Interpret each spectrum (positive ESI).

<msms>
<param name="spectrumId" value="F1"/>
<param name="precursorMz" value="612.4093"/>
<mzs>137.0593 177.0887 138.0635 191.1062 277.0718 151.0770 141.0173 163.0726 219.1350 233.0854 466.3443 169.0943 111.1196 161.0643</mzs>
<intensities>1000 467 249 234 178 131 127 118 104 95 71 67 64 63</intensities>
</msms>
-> Likely formula C33H54O9 ([M+NH4]+, ion C33H58NO9+). This ion alone may not settle the call. Retention 7.1 min.
Peak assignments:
191.1062: C12H15O2+
141.0173: C6H5O4+
137.0593: C8H9O2+

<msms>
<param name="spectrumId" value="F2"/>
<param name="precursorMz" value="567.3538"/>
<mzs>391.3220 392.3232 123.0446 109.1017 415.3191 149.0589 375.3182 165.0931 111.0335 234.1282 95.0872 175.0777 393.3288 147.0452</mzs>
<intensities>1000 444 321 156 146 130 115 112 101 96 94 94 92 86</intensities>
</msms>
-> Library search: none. No confident formula. Precursor loses C6H8O6 to 391.3220. Retention 7.2 min.

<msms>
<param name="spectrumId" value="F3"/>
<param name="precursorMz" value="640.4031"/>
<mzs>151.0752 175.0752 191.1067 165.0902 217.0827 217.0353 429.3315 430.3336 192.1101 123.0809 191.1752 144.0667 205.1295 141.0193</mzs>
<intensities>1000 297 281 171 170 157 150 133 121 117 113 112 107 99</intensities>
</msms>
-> Ion formula probably C34H58NO10+. This ion alone may not settle the call. Retention 7.2 min.
Peak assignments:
429.3315: C28H45O3+
217.0353: C11H7NO4+•
191.1067: C12H15O2+
175.0752: C11H11O2+
165.0902: C10H13O2+
151.0752: C9H11O2+

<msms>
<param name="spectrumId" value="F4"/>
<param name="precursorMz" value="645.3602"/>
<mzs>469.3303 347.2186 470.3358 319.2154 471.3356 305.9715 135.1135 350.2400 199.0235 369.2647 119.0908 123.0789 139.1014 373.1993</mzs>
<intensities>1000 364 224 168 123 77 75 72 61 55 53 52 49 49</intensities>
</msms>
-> Ion formula probably C34H54NaO10+. Retention 7.2 min.
Peak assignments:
469.3303: C30H45O4+
373.1993: C22H29O5+
199.0235: C8H7O6+
123.0789: C8H11O+

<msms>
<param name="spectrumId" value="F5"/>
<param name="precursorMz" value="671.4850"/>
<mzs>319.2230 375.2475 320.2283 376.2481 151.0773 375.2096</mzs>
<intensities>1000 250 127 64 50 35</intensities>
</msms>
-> Ion formula probably C39H68NaO7+. Retention 7.3 min.
Peak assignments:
375.2475: C21H36NaO4+
319.2230: C18H32NaO3+

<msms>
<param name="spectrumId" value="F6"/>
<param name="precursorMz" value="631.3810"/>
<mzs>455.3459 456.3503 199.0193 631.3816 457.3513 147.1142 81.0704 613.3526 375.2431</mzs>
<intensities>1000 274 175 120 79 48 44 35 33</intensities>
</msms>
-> Likely formula C34H56O9 ([M+Na]+, ion C34H56NaO9+). Retention 7.3 min.
Peak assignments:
631.3816: C34H56NaO9+ precursor
455.3459: C28H48NaO3+
199.0193: C6H8NaO6+
81.0704: C6H9+

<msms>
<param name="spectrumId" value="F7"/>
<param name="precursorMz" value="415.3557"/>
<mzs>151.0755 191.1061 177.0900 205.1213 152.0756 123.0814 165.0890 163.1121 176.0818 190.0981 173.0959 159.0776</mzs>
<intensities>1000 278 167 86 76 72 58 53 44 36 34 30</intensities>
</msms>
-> Ion formula probably C28H47O2+. Retention 7.3 min.
Peak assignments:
205.1213: C13H17O2+
191.1061: C12H15O2+
177.0900: C11H13O2+
151.0755: C9H11O2+
Structure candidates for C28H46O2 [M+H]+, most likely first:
CC(C)=CCCC(C)CCCC(C)CCCC1(C)CCc2cc(O)c(C)c(C)c2O1: 0.28
CC(C)=CCCC(C)CCCC(C)CCCC1(C)CCc2c(C)c(O)cc(C)c2O1: 0.13
other: 0.59

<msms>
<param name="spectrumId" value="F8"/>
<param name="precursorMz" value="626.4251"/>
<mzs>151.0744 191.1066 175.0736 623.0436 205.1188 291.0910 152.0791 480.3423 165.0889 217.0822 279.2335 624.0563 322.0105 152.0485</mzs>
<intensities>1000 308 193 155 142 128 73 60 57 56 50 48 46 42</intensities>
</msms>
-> Likely formula C34H56O9 ([M+NH4]+, ion C34H60NO9+). A better scan would help confirm this. Retention 7.4 min.
Peak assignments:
191.1066: C12H15O2+
175.0736: C11H11O2+
152.0485: C11H6N+
151.0744: C9H11O2+

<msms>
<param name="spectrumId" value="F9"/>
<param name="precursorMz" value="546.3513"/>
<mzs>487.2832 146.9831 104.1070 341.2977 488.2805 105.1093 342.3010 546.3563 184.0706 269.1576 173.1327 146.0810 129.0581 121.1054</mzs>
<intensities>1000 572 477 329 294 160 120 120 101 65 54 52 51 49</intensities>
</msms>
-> Tentatively the lipid LPC 18:0 (C26H54NO7P, [M+Na]+). Retention 7.4 min.

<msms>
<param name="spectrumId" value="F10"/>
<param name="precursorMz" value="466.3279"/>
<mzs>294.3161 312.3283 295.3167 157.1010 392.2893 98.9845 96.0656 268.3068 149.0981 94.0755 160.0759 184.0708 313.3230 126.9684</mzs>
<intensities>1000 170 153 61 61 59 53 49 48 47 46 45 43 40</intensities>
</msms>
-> The ion is C23H49NO6P+. A better scan would help confirm this. Retention 7.4 min.

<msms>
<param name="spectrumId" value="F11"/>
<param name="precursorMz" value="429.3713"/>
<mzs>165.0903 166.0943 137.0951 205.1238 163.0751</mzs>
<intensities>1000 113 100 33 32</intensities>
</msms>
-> Likely formula C29H48O2 ([M+H]+, ion C29H49O2+). Class: Prenol lipids. Retention 7.5 min.
Peak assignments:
165.0903: C10H13O2+
137.0951: C9H13O+
Structure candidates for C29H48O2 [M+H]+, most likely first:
Cc1c(C)c2c(c(C)c1O)CCC(C)(C=CCC(C)CCCC(C)CCCC(C)C)O2: 0.19
Cc1c(C)c2c(c(C)c1O)CCC(C)(CCCC(C)CCCC(C)CCC1CC1C)O2: 0.05
C=C(C)C(CCC(C)CCCC(C)C)CCC1(C)CCc2c(C)c(O)c(C)c(C)c2O1: 0.04
CCCCCCCCCCCCCC=CCC1(C)CCc2c(C)c(O)c(C)c(C)c2O1: 0.03
other: 0.69

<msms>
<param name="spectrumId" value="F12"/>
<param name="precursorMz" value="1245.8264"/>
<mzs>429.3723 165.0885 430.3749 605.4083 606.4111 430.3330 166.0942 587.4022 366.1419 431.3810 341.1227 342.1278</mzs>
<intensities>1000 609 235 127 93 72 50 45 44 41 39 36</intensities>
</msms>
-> Likely formula C35H58O9 ([2M+H]+, ion C70H117O18+). This ion alone may not settle the call. Retention 7.5 min.
Peak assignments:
429.3723: C29H49O2+

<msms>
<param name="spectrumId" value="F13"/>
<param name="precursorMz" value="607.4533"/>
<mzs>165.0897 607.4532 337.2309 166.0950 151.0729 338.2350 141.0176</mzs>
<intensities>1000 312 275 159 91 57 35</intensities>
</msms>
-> Ion formula probably C34H64NaO7+. Retention 7.6 min.
Peak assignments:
607.4532: C34H64NaO7+ precursor
165.0897: C10H13O2+
151.0729: C7H12NaO2+

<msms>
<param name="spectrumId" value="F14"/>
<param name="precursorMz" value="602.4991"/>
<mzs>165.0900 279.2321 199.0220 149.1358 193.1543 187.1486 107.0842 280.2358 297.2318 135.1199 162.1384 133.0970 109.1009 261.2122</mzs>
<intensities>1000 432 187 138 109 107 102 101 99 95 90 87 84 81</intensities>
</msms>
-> Ion formula probably C34H68NO7+. Retention 7.6 min.
Peak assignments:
279.2321: C18H31O2+
165.0900: C10H13O2+
109.1009: C8H13+
107.0842: C8H11+

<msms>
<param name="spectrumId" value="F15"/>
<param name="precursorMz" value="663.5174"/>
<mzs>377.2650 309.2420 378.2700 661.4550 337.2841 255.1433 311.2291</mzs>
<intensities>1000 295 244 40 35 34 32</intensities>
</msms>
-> Ion formula probably C38H72NaO7+. Retention 7.8 min.
Peak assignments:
377.2650: C21H38NaO4+
309.2420: C19H33O3+

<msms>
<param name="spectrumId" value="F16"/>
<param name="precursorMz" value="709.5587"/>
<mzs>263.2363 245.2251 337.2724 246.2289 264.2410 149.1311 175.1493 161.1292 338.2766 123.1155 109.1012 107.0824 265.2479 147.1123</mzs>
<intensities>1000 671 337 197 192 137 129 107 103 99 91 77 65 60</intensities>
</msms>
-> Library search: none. No confident formula. By mass alone: 149.1311 C11H17+, 123.1155 C9H15+, 109.1012 C8H13+. Retention 7.8 min.

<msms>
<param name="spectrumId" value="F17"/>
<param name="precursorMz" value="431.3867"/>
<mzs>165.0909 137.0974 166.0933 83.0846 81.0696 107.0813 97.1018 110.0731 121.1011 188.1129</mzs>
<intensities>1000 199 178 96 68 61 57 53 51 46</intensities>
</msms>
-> Likely formula C29H50O2 ([M+H]+, ion C29H51O2+). A better scan would help confirm this. Retention 7.9 min.
Peak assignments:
165.0909: C10H13O2+
121.1011: C9H13+
83.0846: C6H11+
81.0696: C6H9+
Structure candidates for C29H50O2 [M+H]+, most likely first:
CC1=C(C)C(=O)C(CCC(C)CCCC(C)CCCC(C)CCCC(C)C)=C(C)C1=O: 0.05
2-hexadecyl-2,5,7,8-tetramethyl-3,4-dihydrochromen-6-ol, CCCCCCCCCCCCCCCCC1(C)CCc2c(C)c(O)c(C)c(C)c2O1: 0.04
C=C(c1c(C)c(O)c(C)c(C)c1O)C(C)CCCC(C)CCCC(C)CCCC(C)C: 0.03
other: 0.88

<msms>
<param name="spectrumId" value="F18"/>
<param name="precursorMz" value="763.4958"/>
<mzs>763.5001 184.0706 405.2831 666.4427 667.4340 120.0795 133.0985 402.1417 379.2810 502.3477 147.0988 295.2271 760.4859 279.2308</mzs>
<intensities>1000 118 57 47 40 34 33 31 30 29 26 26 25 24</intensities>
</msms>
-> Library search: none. No confident formula. By mass alone: 120.0795 C8H10N+. Retention 8.3 min.

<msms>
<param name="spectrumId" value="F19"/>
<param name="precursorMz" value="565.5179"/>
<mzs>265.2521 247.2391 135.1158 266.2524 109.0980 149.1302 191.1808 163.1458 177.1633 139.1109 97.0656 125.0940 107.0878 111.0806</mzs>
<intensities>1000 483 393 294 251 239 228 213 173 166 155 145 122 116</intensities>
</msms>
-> Ion formula probably C36H69O4+. The call may need more than this one scan. Retention 8.8 min.

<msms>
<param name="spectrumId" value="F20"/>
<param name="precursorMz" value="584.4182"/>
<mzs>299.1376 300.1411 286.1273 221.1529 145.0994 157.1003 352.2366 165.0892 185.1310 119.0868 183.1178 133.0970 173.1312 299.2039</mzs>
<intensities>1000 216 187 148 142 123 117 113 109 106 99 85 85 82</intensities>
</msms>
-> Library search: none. No confident formula. By mass alone: 173.1312 C13H17+, 157.1003 C12H13+. Retention 9.2 min.

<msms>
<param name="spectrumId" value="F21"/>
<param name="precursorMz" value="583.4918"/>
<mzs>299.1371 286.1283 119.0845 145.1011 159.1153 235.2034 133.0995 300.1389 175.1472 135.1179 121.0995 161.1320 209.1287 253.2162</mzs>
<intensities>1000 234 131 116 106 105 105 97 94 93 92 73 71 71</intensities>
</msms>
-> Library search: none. No confident formula. By mass alone: 161.1320 C12H17+, 159.1153 C12H15+, 145.1011 C11H13+, 119.0845 C9H11+. Retention 9.4 min.

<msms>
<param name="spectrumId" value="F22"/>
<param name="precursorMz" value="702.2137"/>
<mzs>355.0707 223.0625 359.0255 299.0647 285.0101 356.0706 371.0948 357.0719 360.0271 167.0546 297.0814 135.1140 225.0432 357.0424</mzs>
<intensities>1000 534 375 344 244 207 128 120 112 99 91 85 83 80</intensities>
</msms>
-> Likely siloxane background ion. Retention 9.7 min.

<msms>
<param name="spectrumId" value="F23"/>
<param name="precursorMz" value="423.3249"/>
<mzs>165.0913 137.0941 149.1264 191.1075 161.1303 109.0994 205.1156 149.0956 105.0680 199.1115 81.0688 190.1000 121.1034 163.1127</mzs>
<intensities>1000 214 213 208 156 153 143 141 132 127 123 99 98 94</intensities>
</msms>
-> Ion formula probably C29H43O2+. Retention 9.8 min.

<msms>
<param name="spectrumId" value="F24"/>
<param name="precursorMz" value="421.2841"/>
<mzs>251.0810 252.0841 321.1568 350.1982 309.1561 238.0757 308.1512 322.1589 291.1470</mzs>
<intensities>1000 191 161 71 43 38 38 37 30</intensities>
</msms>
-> Likely formula C27H36N2O2 ([M+H]+, ion C27H37N2O2+). A better scan would help confirm this. Retention 9.9 min.
Peak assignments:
321.1568: C20H21N2O2+
251.0810: C15H11N2O2+
Structure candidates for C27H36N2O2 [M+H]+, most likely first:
1-(2-ethylhexylamino)-4-(pentylamino)anthracene-9,10-dione, CCCCCNc1ccc(NCC(CC)CCCC)c2c1C(=O)c1ccccc1C2=O: 0.09
CCCCCCCCNc1ccc(NCCCCC)c2c1C(=O)c1ccccc1C2=O (in silico): 0.07
other: 0.84

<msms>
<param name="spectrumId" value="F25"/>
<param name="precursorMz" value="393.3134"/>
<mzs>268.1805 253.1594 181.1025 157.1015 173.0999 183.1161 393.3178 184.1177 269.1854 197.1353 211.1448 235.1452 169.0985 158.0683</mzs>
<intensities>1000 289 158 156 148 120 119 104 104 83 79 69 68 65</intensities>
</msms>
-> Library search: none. No confident formula. Retention 10.3 min.

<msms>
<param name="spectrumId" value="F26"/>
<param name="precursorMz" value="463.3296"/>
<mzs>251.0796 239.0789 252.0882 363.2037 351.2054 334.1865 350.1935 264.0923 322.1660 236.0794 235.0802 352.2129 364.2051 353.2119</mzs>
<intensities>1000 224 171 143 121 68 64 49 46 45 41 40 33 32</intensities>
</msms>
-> Tentatively 1,4-bis(octylamino)anthracene-9,10-dione, CCCCCCCCNc1ccc(NCCCCCCCC)c2c1C(=O)c1ccccc1C2=O or a related isomer (C30H42N2O2, [M+H]+). Retention 10.7 min.
Peak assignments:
363.2037: C23H27N2O2+
351.2054: C22H27N2O2+
252.0882: C15H12N2O2+•
251.0796: C15H11N2O2+
239.0789: C14H11N2O2+
Structure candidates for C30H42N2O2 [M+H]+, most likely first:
1,4-bis(octylamino)anthracene-9,10-dione, CCCCCCCCNc1ccc(NCCCCCCCC)c2c1C(=O)c1ccccc1C2=O: 0.26
1,4-bis(2-ethylhexylamino)anthracene-9,10-dione, CCCCC(CC)CNc1ccc(NCC(CC)CCCC)c2c1C(=O)c1ccccc1C2=O: 0.26
other: 0.48

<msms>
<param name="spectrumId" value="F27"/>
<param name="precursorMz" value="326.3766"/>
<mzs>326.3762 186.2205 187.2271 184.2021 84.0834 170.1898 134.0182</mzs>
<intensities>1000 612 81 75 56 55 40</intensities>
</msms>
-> Tentatively Didecyl-dimethylammonium, CCCCCCCCCC[N+](C)(C)CCCCCCCCCC or a related isomer (C22H48N, [M]+). Retention 11.6 min.
Peak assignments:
326.3762: C22H48N+ precursor
186.2205: C12H28N+
170.1898: C11H24N+
Structure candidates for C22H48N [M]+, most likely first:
Didecyl-dimethylammonium, CCCCCCCCCC[N+](C)(C)CCCCCCCCCC: 0.63
other: 0.37

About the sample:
Organism or sample type: Mus musculus
Mass spectrometer: maXis
Preparation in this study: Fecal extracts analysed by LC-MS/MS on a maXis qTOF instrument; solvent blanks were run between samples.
This injection: material: feces; method: maXis qTOF, LC-MS/MS; time: 24 hours; treatment: antibiotics (ampicillin, vancomycin, neomycin, metronidazole) and bile acid gavage
Dataset: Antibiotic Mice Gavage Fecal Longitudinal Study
